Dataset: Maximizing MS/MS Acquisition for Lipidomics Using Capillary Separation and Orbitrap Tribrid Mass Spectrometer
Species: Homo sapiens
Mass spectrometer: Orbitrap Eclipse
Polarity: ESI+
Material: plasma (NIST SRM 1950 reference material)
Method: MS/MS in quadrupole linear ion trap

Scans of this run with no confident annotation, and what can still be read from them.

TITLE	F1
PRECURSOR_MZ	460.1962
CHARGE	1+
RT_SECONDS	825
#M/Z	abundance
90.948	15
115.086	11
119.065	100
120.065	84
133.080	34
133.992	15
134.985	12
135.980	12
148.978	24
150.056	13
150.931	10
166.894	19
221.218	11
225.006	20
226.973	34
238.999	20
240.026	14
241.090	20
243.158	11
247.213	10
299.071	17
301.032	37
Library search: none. No formula scored well.

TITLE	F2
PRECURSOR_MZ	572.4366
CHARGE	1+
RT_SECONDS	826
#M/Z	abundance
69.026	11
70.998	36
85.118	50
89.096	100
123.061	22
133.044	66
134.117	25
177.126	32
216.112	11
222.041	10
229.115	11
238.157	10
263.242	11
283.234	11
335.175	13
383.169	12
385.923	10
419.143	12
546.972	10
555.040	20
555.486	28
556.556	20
Ion formula C28H62NO10+; adduct and structure open. A better scan would help confirm this. Much of the strong signal is not assigned to this ion.

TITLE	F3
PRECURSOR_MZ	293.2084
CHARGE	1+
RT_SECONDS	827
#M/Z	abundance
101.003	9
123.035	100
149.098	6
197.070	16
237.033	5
Tentative composition C16H30NaO3+. Another ion of the same compound would help confirm this. Much of the strong signal is not assigned to this ion.

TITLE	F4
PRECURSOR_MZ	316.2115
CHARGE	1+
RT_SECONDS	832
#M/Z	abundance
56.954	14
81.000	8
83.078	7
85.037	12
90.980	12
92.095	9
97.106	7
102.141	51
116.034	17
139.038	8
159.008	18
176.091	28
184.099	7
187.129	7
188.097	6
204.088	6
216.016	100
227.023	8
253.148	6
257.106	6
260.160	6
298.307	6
Ion formula C16H30NO5+; adduct and structure open. A better scan would help confirm this.

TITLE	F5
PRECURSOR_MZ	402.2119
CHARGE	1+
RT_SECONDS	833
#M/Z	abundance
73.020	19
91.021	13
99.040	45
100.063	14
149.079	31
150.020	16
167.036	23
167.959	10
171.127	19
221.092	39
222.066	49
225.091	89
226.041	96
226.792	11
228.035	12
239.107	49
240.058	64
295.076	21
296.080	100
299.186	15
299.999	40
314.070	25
Reads as siloxane background ion. A better scan would help confirm this.

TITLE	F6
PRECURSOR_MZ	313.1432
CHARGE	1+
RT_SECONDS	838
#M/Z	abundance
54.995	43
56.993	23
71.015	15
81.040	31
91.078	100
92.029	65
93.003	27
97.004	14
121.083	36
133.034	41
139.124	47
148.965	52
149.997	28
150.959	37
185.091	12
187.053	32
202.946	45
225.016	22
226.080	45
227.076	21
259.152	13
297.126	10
Ion formula C19H21O4+; adduct and structure open. A better scan would help confirm this. Much of the strong signal is not assigned to this ion.

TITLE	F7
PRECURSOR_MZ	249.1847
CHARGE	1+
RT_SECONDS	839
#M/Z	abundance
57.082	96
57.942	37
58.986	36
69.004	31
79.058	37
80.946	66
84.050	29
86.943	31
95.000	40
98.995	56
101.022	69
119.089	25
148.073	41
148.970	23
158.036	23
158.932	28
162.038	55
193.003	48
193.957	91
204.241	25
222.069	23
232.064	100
Tentative composition C16H25O2+. Much of the strong signal is not assigned to this ion.

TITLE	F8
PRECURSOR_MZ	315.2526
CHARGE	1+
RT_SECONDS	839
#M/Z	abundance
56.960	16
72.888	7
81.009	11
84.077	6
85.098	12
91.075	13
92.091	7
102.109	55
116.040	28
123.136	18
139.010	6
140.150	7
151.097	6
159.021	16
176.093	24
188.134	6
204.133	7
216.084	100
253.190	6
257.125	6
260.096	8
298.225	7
Tentative composition C18H35O4+. A better scan would help confirm this. Much of the strong signal is not assigned to this ion.
